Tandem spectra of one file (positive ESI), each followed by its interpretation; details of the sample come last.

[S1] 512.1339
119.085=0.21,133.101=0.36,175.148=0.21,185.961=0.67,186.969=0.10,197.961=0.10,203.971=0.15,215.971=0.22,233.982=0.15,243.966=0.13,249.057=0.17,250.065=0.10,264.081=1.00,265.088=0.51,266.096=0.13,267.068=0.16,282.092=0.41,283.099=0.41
Fragments with one fitting formula: 133.101 C10H13+, 119.085 C9H11+. Formula candidates: C21H26N3O10S+, score 0.10. Elutes at 359 s.

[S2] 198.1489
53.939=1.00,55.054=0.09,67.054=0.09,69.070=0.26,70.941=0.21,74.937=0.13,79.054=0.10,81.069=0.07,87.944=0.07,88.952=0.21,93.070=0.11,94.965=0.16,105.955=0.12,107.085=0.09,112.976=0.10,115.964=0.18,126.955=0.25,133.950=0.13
The ion is C11H20NO2+. This scan alone may not settle the call. Some main peaks are unassigned, so the spectrum may be mixed. Elutes at 359 s.

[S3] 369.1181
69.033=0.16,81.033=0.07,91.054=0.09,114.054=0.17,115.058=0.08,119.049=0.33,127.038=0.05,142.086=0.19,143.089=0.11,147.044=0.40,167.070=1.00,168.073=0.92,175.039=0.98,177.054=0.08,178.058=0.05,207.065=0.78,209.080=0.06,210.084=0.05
Precursor loses C6H10O5 to 207.065. Main product ions: 175.039 C10H7O3+, 167.070 C9H11O3+. Tentatively Sinapoylhexoside, COc1cc(C=CC(=O)OC2OC(CO)C(O)C(O)C2O)cc(OC)c1O or a related isomer (C17H22O10, [M+H-H2O]+). Class: Cinnamic acids and derivatives. Elutes at 334 s.

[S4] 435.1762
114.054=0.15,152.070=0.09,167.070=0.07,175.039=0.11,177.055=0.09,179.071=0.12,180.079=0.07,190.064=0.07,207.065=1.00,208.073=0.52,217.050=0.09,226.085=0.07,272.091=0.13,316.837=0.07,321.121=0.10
Fragments with one fitting formula: 152.070 C8H10NO2+, 114.054 C5H8NO2+. Elutes at 378 s.

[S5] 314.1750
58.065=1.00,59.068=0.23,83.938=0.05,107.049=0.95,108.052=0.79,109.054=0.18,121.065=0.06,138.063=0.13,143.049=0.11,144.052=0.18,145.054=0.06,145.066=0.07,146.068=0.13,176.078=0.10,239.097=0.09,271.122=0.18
[M]+ of C19H24NO3; probably Lotusine, COc1cc2c(cc1O)CC[N+](C)(C)C2Cc1ccc(O)cc1 or a near isomer. Class: Isoquinolines and derivatives. This scan alone may not settle the call. Elutes at 259 s.
Chance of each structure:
- Lotusine, COc1cc2c(cc1O)CC[N+](C)(C)C2Cc1ccc(O)cc1 as [M]+: 24%
- Magnocurarine, COc1cc2c(cc1O)C(Cc1ccc([O-])cc1)[N+](C)(C)CC2 as [M]+: 11%
- Oblongine, COc1ccc2c(c1O)C(Cc1ccc(O)cc1)[N+](C)(C)CC2 as [M]+: 7%
- not listed: 58%

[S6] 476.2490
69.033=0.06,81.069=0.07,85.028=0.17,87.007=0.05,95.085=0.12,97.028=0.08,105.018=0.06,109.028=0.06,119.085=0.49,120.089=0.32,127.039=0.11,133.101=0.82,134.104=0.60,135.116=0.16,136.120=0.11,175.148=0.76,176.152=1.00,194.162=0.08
Ion C22H38NO10+, likely [M+NH4]+ of C22H34O10; structure open. This scan alone may not settle the call. Elutes at 359 s.

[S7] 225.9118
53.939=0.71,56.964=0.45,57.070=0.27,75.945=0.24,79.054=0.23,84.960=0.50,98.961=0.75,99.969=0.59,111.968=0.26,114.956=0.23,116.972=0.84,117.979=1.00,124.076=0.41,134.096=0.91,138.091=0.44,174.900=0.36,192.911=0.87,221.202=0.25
Likely inorganic or metal-containing ion. Elutes at 388 s.

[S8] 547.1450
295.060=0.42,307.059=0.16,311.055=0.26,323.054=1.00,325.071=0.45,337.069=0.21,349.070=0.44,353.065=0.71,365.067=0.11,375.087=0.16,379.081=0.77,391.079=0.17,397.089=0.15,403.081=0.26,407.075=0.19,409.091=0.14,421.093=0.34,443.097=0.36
Main product ions: 379.081 C21H15O7+, 353.065 C19H13O7+, 325.071 C18H13O6+, 323.054 C18H11O6+. Ion C26H27O13+, likely [M+H]+ of C26H26O13; structure open. Elutes at 286 s.

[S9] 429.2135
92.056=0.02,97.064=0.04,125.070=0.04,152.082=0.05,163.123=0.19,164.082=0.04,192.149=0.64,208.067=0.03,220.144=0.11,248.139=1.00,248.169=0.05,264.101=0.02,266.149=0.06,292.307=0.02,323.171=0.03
Fragments with one fitting formula: 163.123 C10H15N2+. Formula candidates: C22H29N4O5+, score 0.61; C19H31N6NaO2P+, score 0.17. The first would be C22H28N4O5 as [M+H]+. Elutes at 296 s.

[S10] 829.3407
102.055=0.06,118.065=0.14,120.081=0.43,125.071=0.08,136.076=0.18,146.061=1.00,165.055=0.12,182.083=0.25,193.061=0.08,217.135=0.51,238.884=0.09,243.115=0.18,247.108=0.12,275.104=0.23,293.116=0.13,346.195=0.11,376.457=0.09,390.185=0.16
Fragments with one fitting formula: 125.071 C6H9N2O+, 118.065 C8H8N+, 102.055 C4H8NO2+. Elutes at 368 s.

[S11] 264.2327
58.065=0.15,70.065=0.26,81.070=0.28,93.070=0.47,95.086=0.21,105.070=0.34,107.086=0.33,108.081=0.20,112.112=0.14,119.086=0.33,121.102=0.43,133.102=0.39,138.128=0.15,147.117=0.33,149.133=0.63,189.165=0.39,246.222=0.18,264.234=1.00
Fragments with one fitting formula: 107.086 C8H11+, 105.070 C8H9+, 93.070 C7H9+. Elutes at 373 s.

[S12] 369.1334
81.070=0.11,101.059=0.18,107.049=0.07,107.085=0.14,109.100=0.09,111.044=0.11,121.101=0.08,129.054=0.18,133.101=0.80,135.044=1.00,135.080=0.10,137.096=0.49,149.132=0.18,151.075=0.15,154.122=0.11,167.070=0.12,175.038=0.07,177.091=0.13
Best ion formula, uncertain: C21H21O6+. Elutes at 312 s.

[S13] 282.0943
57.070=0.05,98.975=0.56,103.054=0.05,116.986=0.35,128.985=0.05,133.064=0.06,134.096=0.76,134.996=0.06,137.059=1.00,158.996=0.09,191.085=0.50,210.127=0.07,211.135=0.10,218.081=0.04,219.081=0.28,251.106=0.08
Fragments with one fitting formula: 103.054 C8H7+, 57.070 C4H9+. Elutes at 298 s.

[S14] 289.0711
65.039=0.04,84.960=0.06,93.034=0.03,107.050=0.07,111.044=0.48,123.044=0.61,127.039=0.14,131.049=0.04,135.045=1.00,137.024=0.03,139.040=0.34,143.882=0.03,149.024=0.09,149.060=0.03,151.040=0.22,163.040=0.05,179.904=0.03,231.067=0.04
Ion C15H13O6+, likely [M+H]+ of C15H12O6; structure open. This scan alone may not settle the call. Elutes at 254 s.
Chance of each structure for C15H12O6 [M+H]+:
- Oc1ccc2c(c1)OC1c3c(O)cc(O)cc3OC2C1O: 4%
- O=C1Cc2c(O)cc(O)cc2OC1c1ccc(O)c(O)c1: 4%
- O=C1c2cc(O)cc(O)c2OCC1c1ccc(O)c(O)c1: 3%
- not listed: 89%

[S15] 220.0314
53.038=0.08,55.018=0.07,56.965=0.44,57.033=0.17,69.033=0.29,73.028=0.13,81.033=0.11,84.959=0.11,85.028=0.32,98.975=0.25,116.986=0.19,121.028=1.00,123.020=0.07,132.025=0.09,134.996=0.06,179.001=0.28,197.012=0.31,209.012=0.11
Fragments with one fitting formula: 85.028 C4H5O2+, 69.033 C4H5O+, 57.033 C3H5O+. Elutes at 303 s.

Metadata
Source: Piper arboreum
Preparation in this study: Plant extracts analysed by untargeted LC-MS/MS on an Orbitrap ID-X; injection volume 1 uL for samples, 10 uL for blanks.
Method: Orbitrap ID-X, LC-MS/MS
Study: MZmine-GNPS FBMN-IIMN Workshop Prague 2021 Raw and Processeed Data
